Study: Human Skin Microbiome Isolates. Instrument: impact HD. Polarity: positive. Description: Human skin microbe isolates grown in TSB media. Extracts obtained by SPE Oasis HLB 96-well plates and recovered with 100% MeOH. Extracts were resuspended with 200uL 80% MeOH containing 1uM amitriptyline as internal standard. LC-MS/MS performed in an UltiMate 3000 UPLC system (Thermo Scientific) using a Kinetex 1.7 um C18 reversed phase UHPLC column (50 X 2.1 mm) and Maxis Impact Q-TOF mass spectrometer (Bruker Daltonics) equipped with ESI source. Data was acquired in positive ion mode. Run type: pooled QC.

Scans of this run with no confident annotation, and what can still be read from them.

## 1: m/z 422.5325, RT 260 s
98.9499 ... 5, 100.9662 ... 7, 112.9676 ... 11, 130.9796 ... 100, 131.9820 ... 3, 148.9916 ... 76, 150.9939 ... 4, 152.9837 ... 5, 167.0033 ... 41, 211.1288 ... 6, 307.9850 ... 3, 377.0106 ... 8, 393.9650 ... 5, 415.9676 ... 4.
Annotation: Reads as inorganic or metal-containing ion.

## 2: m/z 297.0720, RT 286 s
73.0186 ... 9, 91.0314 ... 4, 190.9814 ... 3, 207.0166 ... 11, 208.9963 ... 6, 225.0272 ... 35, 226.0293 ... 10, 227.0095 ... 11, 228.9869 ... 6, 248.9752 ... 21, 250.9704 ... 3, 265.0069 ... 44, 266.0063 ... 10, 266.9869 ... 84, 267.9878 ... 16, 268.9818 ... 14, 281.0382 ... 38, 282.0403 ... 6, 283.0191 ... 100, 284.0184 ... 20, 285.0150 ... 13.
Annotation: Reads as metal adduct ion.

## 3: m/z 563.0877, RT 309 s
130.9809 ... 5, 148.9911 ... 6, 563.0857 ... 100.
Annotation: Reads as inorganic or metal-containing ion. This scan alone may not settle the call.

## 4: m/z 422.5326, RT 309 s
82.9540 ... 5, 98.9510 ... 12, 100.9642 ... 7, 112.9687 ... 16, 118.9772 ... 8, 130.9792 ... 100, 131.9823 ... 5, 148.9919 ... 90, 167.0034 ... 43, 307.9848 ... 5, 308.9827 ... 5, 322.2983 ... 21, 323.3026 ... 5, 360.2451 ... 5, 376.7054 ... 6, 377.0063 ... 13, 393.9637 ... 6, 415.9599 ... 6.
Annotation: Reads as inorganic or metal-containing ion.

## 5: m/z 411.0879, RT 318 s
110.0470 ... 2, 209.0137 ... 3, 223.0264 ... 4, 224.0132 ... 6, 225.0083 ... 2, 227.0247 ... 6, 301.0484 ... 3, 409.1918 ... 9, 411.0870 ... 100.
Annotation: Reads as inorganic or metal-containing ion. This scan alone may not settle the call.

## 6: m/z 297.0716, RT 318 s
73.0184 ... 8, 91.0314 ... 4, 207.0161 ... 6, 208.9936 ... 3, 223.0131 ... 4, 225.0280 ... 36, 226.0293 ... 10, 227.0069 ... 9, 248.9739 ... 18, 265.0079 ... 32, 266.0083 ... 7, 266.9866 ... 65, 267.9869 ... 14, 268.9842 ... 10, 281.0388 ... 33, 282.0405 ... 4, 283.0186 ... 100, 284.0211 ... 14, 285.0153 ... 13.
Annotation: Reads as metal adduct ion.

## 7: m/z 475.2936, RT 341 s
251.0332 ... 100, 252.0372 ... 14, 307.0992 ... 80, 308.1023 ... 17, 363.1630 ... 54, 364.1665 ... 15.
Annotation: Best ion formula, uncertain: C26H35N8O+. Another ion of the same compound would help confirm this. Much of the strong signal is not assigned to this ion.

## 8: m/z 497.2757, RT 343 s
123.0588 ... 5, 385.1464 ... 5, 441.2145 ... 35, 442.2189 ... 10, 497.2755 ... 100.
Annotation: Best ion formula, uncertain: C26H34N8NaO+. This scan alone may not settle the call.

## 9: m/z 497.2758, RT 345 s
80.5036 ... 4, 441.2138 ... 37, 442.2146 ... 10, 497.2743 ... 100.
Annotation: Best ion formula, uncertain: C26H34N8NaO+. This scan alone may not settle the call.

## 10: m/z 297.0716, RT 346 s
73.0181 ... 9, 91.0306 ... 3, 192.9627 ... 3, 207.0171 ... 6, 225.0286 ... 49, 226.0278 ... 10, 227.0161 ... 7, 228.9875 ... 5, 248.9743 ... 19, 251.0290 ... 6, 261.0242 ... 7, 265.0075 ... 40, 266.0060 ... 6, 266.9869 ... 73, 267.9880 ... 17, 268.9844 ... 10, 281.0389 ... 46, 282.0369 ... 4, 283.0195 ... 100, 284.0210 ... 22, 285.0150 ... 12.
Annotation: Reads as metal adduct ion.

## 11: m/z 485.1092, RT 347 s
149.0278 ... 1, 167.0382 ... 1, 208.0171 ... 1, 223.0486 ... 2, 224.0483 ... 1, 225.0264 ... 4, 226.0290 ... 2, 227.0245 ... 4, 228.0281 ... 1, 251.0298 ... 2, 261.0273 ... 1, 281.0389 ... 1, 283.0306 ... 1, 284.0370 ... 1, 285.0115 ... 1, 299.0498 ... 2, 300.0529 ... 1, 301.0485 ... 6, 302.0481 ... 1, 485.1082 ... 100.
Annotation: Reads as siloxane background ion. This scan alone may not settle the call.

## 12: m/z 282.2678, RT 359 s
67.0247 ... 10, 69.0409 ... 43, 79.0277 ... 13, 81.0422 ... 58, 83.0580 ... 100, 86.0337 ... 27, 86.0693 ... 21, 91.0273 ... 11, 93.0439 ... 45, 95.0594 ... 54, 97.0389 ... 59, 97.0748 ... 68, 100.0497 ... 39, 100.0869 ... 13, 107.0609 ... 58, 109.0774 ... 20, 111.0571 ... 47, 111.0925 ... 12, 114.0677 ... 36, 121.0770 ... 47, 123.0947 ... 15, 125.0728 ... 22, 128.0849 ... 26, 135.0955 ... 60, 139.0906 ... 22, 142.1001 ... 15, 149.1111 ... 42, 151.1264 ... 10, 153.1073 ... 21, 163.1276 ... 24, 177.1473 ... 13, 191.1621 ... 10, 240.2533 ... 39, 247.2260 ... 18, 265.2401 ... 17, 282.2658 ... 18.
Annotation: Neutral losses: NH3 to 265.2401. Formula: undetermined. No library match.

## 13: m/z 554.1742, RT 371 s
73.0184 ... 13, 91.0313 ... 5 = C4H8Cl+, 149.0256 ... 3, 167.0361 ... 5, 207.0167 ... 11, 223.0486 ... 96 = C8H8ClN6+, 224.0488 ... 22, 225.0283 ... 72 = C7H6ClN6O+, 226.0298 ... 17, 227.0239 ... 8, 266.9867 ... 19, 267.9891 ... 5, 268.9690 ... 5, 281.0393 ... 23, 282.0401 ... 7, 283.0348 ... 4, 284.9984 ... 66, 285.9985 ... 19, 286.9965 ... 9, 297.0716 ... 6 = C15H18ClO2S+, 299.0510 ... 85, 300.0515 ... 28, 301.0494 ... 15, 302.0484 ... 3, 303.0107 ... 7, 355.0617 ... 100, 356.0620 ... 42 = C18H15ClN3OS+, 357.0601 ... 22, 358.0609 ... 5, 359.0194 ... 7, 360.0219 ... 3, 371.0927 ... 14, 372.0933 ... 6, 373.0786 ... 5.
Annotation: Best ion formula, uncertain: C26H29ClN7O3S+. Another ion of the same compound would help confirm this.

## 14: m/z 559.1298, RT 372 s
73.0188 ... 1, 207.0165 ... 1, 223.0491 ... 4, 224.0486 ... 2, 225.0314 ... 3, 226.0294 ... 2, 227.0260 ... 3, 266.9888 ... 1 = C13H7ClNNaS+•, 267.9864 ... 1, 268.9834 ... 1, 281.0395 ... 1, 282.0408 ... 1, 283.0361 ... 1, 284.9991 ... 3 = C13H6ClN4S+, 285.9975 ... 2 = C9H4ClN6NaO2+•, 286.9970 ... 3, 287.9955 ... 1, 299.0517 ... 3 = C20H11OS+, 300.0517 ... 3, 301.0498 ... 4, 302.0501 ... 1, 355.0612 ... 2, 356.0618 ... 2 = C18H15ClN3OS+, 357.0602 ... 6, 358.0605 ... 2 = C20H14ClNNaO2+, 359.0560 ... 1 = C19H13ClN2NaO2+, 373.0892 ... 1, 559.1293 ... 100 = C26H25ClN6NaO3S+ precursor.
Annotation: Best ion formula, uncertain: C26H25ClN6NaO3S+. This scan alone may not settle the call.
Candidates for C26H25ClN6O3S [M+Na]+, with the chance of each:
N#CCCN(C1CCCC1)S(=O)(=O)c1ccc(Nc2ncc3c(n2)-c2ccc(Cl)cc2NC(=O)C3)cc1: 0.08
[C-]#[N+]CCN(C1CCCC1)S(=O)(=O)c1ccc(Nc2ncc3c(n2)-c2ccc(Cl)cc2NC(=O)C3)cc1: 0.03
none of these: 0.89

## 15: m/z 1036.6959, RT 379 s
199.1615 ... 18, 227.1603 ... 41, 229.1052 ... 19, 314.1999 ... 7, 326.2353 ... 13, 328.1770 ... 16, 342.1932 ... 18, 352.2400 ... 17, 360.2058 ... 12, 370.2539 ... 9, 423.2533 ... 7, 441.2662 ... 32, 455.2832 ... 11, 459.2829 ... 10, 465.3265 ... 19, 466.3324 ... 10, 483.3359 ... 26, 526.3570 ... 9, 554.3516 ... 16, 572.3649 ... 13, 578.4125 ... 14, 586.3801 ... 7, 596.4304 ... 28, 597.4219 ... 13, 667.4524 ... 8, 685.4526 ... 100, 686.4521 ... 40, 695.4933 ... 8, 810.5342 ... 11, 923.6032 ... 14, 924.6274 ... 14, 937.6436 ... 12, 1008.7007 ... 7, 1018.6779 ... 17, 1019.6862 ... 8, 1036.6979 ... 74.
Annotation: Formula: undetermined. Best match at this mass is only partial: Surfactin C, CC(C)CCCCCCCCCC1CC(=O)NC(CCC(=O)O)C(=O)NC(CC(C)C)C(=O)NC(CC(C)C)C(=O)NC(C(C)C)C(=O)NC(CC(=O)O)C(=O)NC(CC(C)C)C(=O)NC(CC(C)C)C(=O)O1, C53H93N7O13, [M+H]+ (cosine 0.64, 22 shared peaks).

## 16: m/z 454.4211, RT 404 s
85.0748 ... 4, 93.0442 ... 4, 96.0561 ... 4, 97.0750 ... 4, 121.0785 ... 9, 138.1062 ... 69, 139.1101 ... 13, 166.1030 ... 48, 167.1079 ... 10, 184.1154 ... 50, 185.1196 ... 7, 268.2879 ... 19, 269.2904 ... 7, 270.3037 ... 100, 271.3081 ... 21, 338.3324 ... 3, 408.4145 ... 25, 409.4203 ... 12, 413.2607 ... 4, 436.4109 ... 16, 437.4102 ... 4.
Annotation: Neutral losses: H2O to 436.4109, CH2O2 to 408.4145. Formula: undetermined. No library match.
